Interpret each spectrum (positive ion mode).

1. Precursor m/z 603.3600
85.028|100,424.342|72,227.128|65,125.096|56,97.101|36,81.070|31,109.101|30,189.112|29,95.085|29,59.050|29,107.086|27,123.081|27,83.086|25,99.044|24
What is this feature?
Small ions: 109.101 C8H13+, 107.086 C8H11+, 97.101 C7H13+, 95.085 C7H11+, 85.028 C4H5O2+, 83.086 C6H11+, 81.070 C6H9+, 59.050 C3H7O+. Observed at 4.6 min.

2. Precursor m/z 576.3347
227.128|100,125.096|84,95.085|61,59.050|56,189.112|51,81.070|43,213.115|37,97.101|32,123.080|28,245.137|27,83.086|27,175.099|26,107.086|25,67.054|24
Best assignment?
Tentative formulas, best first: C32H50NO6S+ 0.10. Small ions: 107.086 C8H11+, 97.101 C7H13+, 95.085 C7H11+, 83.086 C6H11+, 81.070 C6H9+, 67.054 C5H7+, 59.050 C3H7O+. Observed at 4.7 min.

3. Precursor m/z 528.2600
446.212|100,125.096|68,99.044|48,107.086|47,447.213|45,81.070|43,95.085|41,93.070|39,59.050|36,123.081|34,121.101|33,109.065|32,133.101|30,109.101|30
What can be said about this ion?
Small ions: 133.101 C10H13+, 121.101 C9H13+, 109.101 C8H13+, 107.086 C8H11+, 95.085 C7H11+, 93.070 C7H9+, 81.070 C6H9+, 59.050 C3H7O+. Observed at 4.7 min.

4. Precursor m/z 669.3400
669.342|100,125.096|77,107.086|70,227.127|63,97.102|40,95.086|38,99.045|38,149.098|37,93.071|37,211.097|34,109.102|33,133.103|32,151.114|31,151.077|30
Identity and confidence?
Small ions: 107.086 C8H11+, 99.045 C5H7O2+, 97.102 C7H13+, 95.086 C7H11+, 93.071 C7H9+. Observed at 4.7 min.

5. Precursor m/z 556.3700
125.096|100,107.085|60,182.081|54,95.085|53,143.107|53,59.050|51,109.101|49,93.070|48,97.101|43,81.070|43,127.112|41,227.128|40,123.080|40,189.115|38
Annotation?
Tentative formulas, best first: C26H54NO11+ 0.09. Small ions: 109.101 C8H13+, 107.085 C8H11+, 97.101 C7H13+, 95.085 C7H11+, 93.070 C7H9+, 81.070 C6H9+, 59.050 C3H7O+. Observed at 4.7 min.

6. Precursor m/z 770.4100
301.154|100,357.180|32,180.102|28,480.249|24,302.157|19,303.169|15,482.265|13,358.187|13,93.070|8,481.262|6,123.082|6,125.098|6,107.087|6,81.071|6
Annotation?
Small ions: 93.070 C7H9+, 81.071 C6H9+. Observed at 4.7 min.

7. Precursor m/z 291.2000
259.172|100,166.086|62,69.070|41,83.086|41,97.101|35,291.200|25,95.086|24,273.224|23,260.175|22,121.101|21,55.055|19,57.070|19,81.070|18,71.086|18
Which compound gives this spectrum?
Small ions: 97.101 C7H13+, 83.086 C6H11+, 81.070 C6H9+, 71.086 C5H11+, 69.070 C5H9+, 57.070 C4H9+, 55.055 C4H7+. Observed at 4.8 min.

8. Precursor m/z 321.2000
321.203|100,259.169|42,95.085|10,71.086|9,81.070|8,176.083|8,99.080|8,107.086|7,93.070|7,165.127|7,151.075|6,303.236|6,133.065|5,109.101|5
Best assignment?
Small ions: 109.101 C8H13+, 107.086 C8H11+, 95.085 C7H11+, 93.070 C7H9+, 81.070 C6H9+, 71.086 C5H11+. Observed at 4.8 min.

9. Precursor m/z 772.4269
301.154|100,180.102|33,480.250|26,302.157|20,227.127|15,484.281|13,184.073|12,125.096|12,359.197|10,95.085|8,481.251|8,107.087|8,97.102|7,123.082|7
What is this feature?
Small ions: 107.087 C8H11+, 97.102 C7H13+, 95.085 C7H11+. Observed at 4.8 min.

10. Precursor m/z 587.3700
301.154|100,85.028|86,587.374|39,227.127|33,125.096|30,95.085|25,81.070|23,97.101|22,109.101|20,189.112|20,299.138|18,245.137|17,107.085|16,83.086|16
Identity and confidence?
Tentative formulas, best first: C33H51N2O7+ 0.08. Small ions: 109.101 C8H13+, 107.085 C8H11+, 97.101 C7H13+, 95.085 C7H11+, 85.028 C4H5O2+, 83.086 C6H11+, 81.070 C6H9+. Observed at 4.9 min.

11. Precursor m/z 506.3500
148.060|100 = C5H10NO4+,95.085|48 = C7H11+,130.050|47 = C5H8NO3+,81.070|42 = C6H9+,109.101|40 = C8H13+,488.338|37 = C29H46NO5+ (H2O lost),125.096|36,107.086|35 = C8H11+,121.103|32,93.070|27 = C7H9+,119.087|25,147.117|24 = C11H15+,133.103|22,67.054|21 = C5H7+
Annotation?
Ion C29H48NO6+, likely [M+H]+ of C29H47NO6; structure open. Observed at 4.9 min.
Chance of each structure for C29H47NO6 [M+H]+: glutamylolithocholic acid, CC(CCC(=O)NC(CCC(=O)O)C(=O)O)C1CCC2C3CCC4CC(O)CCC4(C)C3CCC12C, p=31%; other, p=69%

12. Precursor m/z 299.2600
282.278|100,95.085|98 = C7H11+,299.257|97 = C18H35O3+ precursor,57.070|80 = C4H9+,83.086|66 = C6H11+,81.070|60 = C6H9+,97.101|59 = C7H13+,71.086|56 = C5H11+,109.101|56 = C8H13+ (C10H22O3 lost),69.070|55 = C5H9+,107.085|38 = C8H11+ (C10H24O3 lost),67.055|33 = C5H7+,85.101|32 = C6H13+,121.103|31
Annotation?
Ion C18H35O3+, likely [M+H]+ of C18H34O3; structure open. Observed at 4.9 min.
Chance of each structure for C18H34O3 [M+H]+: 9-Oxooctadecanoic acid, CCCCCCCCCC(=O)CCCCCCCC(=O)O, p=46%; 10-Oxooctadecanoic acid, CCCCCCCCC(=O)CCCCCCCCC(=O)O, p=5%; FA 18:1+1O, CCCCCCCCC1OC1CCCCCCCC(=O)O, p=4%; other, p=45%

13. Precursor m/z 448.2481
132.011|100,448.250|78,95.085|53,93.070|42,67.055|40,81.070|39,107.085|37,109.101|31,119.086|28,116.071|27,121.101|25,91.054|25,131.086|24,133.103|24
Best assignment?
Tentative formulas, best first: C20H38N3O6S+ 0.18. Small ions: 131.086 C10H11+, 121.101 C9H13+, 119.086 C9H11+, 116.071 C5H10NO2+, 109.101 C8H13+, 107.085 C8H11+, 95.085 C7H11+, 93.070 C7H9+, 91.054 C7H7+, 81.070 C6H9+, 67.055 C5H7+. Observed at 4.9 min.

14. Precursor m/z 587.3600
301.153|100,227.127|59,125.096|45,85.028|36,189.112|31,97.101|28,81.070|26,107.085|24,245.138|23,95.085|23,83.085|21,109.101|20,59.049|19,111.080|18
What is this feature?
Small ions: 109.101 C8H13+, 107.085 C8H11+, 97.101 C7H13+, 95.085 C7H11+, 85.028 C4H5O2+, 83.085 C6H11+, 81.070 C6H9+, 59.049 C3H7O+. Observed at 4.9 min.

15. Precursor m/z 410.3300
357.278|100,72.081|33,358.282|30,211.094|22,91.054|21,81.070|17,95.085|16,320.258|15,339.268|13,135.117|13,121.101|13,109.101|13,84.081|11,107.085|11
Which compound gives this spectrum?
Small ions: 135.117 C10H15+, 121.101 C9H13+, 109.101 C8H13+, 107.085 C8H11+, 95.085 C7H11+, 91.054 C7H7+, 84.081 C5H10N+, 81.070 C6H9+, 72.081 C4H10N+. Observed at 4.9 min.

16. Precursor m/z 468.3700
397.310|100 = C27H41O2+ (H9NO3 lost),415.322|35 = C27H43O3+ (2 H2O + NH3 lost),398.314|34,95.085|22 = C7H11+,81.070|19 = C6H9+,107.086|16 = C8H11+,72.081|16,109.101|14 = C8H13+,93.070|14 = C7H9+,135.117|14 = C10H15+,85.028|13 = C4H5O2+,416.325|12,133.101|12 = C10H13+,145.101|12 = C11H13+
Annotation?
[M+NH4]+ of C27H46O5; probably trihydroxycholestanoic acid, CC(CCCC(C)C1CCC2C3C(O)CC4CC(O)CCC4(C)C3CC(O)C12C)C(=O)O or a near isomer. Observed at 5.0 min.
Chance of each structure for C27H46O5 [M+NH4]+: trihydroxycholestanoic acid, CC(CCCC(C)C1CCC2C3C(O)CC4CC(O)CCC4(C)C3CC(O)C12C)C(=O)O, p=49%; CC(CCCC(C)C1CC(O)C2C3C(O)CC4CC(O)CCC4(C)C3CCC12C)C(=O)O, p=8%; CC(CCCC(C)C1C(O)CC2C3C(O)CC4CC(O)CCC4(C)C3CCC21C)C(=O)O, p=8%; CCCC1C(O)C2C(CC(O)C3(C)C(C(C)CCC(=O)O)CCC23)C2(C)CCC(O)CC12, p=6%; CCC1C(O)C2C(CC(O)C3(C)C(C(C)CC(C)C(=O)O)CCC23)C2(C)CCC(O)CC12, p=4%; other, p=25%

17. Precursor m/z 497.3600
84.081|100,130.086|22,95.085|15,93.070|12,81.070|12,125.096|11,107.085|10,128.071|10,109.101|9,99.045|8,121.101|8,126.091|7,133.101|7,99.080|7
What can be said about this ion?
Tentative formulas, best first: C27H49N2O6+ 0.53. Under C27H49N2O6+: main product ions: 133.101 C10H13+, 130.086 C6H12NO2+, 128.071 C6H10NO2+, 126.091 C7H12NO+, 121.101 C9H13+, 109.101 C8H13+, 107.085 C8H11+, 99.080 C6H11O+, 99.045 C5H7O2+, 95.085 C7H11+, 93.070 C7H9+, 84.081 C5H10N+, 81.070 C6H9+. Observed at 5.0 min.

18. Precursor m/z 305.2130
259.172|100 = C14H27O2S+ (C2H6O lost),260.175|20,69.070|18 = C5H9+,95.085|18 = C7H11+,83.086|16 = C6H11+,97.101|16 = C7H13+,81.070|13 = C6H9+,109.101|11 = C8H13+ (C8H20O3S lost),71.086|10 = C5H11+,305.216|9 = C16H33O3S+ precursor,93.070|9 = C7H9+,55.055|8 = C4H7+,107.086|8 = C8H11+ (C8H22O3S lost),219.138|8
Best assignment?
Ion C16H33O3S+, likely [M+H]+ of C16H32O3S; structure open. Observed at 5.0 min.

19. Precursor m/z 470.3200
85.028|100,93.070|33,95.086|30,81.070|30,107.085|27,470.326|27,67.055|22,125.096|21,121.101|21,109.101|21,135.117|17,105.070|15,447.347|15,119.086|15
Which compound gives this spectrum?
Small ions: 135.117 C10H15+, 121.101 C9H13+, 119.086 C9H11+, 109.101 C8H13+, 107.085 C8H11+, 105.070 C8H9+, 95.086 C7H11+, 93.070 C7H9+, 85.028 C4H5O2+, 81.070 C6H9+, 67.055 C5H7+. Observed at 5.0 min.

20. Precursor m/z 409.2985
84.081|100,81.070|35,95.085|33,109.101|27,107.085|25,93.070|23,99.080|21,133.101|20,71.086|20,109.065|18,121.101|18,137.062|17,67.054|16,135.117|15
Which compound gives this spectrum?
Small ions: 135.117 C10H15+, 133.101 C10H13+, 121.101 C9H13+, 109.101 C8H13+, 107.085 C8H11+, 95.085 C7H11+, 93.070 C7H9+, 84.081 C5H10N+, 81.070 C6H9+, 71.086 C5H11+, 67.054 C5H7+. Observed at 5.1 min.

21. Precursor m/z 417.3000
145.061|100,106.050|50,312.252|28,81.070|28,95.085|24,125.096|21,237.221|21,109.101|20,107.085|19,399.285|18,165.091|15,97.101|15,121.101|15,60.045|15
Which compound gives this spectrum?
Small ions: 121.101 C9H13+, 109.101 C8H13+, 107.085 C8H11+, 106.050 C3H8NO3+, 97.101 C7H13+, 95.085 C7H11+, 81.070 C6H9+, 60.045 C2H6NO+. Observed at 5.1 min.

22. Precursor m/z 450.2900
326.268|100 = C19H36NO3+ (C3H8O3S lost),88.039|98 = C3H6NO2+,239.237|48 = C16H31O+,95.085|37 = C7H11+,57.070|31 = C4H9+,71.086|30 = C5H11+,81.070|25 = C6H9+,109.101|24 = C8H13+,327.272|22,83.086|22 = C6H11+,85.101|18 = C6H13+,280.262|16 = C18H34NO+ (C4H10O5S lost),97.101|14 = C7H13+,123.117|13 = C9H15+
What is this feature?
Ion C22H44NO6S+, likely [M+H]+ of C22H43NO6S; structure open. Observed at 5.1 min.

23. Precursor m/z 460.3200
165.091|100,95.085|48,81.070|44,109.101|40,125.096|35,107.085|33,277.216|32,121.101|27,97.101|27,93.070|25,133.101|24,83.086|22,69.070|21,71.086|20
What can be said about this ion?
Tentative formulas, best first: C31H42NO2+ 0.47. Small ions: 133.101 C10H13+, 121.101 C9H13+, 109.101 C8H13+, 107.085 C8H11+, 97.101 C7H13+, 95.085 C7H11+, 93.070 C7H9+, 83.086 C6H11+, 81.070 C6H9+, 71.086 C5H11+, 69.070 C5H9+. Observed at 5.1 min.

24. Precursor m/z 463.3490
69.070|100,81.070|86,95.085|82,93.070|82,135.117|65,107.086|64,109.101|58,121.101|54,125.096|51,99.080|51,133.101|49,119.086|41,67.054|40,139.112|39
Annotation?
Tentative formulas, best first: C22H47N4O6+ 0.34. Small ions: 135.117 C10H15+, 133.101 C10H13+, 121.101 C9H13+, 119.086 C9H11+, 109.101 C8H13+, 107.086 C8H11+, 95.085 C7H11+, 93.070 C7H9+, 81.070 C6H9+, 69.070 C5H9+, 67.054 C5H7+. Observed at 5.1 min.

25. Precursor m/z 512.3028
151.075|100 = C9H11O2+,126.022|64 = C2H8NO3S+,191.107|12 = C12H15O2+,175.112|10 = C12H15O+,152.079|9,189.127|9 = C13H17O+,387.289|6 = C25H39O3+ (C2H7NO3S lost),95.085|5 = C7H11+,374.236|5 = C19H36NO4S+ (C8H10O2 lost),81.070|4 = C6H9+,362.236|4,369.279|4,205.122|4,447.347|4
Identity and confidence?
Ion C27H46NO6S+, likely [M+H]+ of C27H45NO6S; structure open. Observed at 5.2 min.
Chance of each structure for C27H45NO6S [M+H]+: Cc1c(O)cc2c(c1C)OC(C)(CCCC(C)CCCC(C)CCC(=O)NCCS(=O)(=O)O)CC2 (in silico), p=17%; other, p=83%

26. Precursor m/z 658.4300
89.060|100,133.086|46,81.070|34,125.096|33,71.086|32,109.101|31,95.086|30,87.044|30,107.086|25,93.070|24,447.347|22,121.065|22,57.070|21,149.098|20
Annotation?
Tentative formulas, best first: C38H60NO8+ 0.48. Small ions: 133.086 C6H13O3+, 109.101 C8H13+, 107.086 C8H11+, 95.086 C7H11+, 93.070 C7H9+, 89.060 C4H9O2+, 87.044 C4H7O2+, 81.070 C6H9+, 71.086 C5H11+, 57.070 C4H9+. Observed at 5.2 min.

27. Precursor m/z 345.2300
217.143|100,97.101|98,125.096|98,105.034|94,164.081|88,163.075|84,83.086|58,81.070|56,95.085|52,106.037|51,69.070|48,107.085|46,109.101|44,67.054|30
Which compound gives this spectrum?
Small ions: 109.101 C8H13+, 107.085 C8H11+, 97.101 C7H13+, 95.085 C7H11+, 83.086 C6H11+, 81.070 C6H9+, 69.070 C5H9+, 67.054 C5H7+. Observed at 5.2 min.

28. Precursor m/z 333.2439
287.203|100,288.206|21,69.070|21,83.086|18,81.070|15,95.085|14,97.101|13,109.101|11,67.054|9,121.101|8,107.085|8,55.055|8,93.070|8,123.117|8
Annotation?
Tentative formulas, best first: C18H37O3S+ 0.33. Precursor loses C2H6O to 287.203. Small ions: 123.117 C9H15+, 121.101 C9H13+, 109.101 C8H13+, 107.085 C8H11+, 97.101 C7H13+, 95.085 C7H11+, 93.070 C7H9+, 83.086 C6H11+, 81.070 C6H9+, 69.070 C5H9+, 67.054 C5H7+, 55.055 C4H7+. Observed at 5.3 min.

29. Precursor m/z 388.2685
125.096|100,151.112|100 = C10H15O+,126.022|96,133.101|87 = C10H13+,109.101|73 = C8H13+,95.085|60 = C7H11+,81.070|54 = C6H9+,197.154|49 = C12H21O2+ (C8H17NO4 lost),97.101|42 = C7H13+,173.117|37 = C9H17O3+,107.085|37 = C8H11+,83.086|36 = C6H11+,67.055|34 = C5H7+,201.148|33 = C11H21O3+ (C9H17NO3 lost)
Which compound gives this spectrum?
Tentative composition C20H38NO6+. Observed at 5.3 min.

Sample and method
Sample origin: Homo sapiens
MS platform: Q Exactive
Preparation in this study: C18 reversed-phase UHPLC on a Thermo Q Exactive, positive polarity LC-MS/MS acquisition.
Material: feces
Method: C18 RP-UHPLC, positive mode, Q Exactive
Dataset: ONR HumanStudy
Keywords: Sleep
Accession: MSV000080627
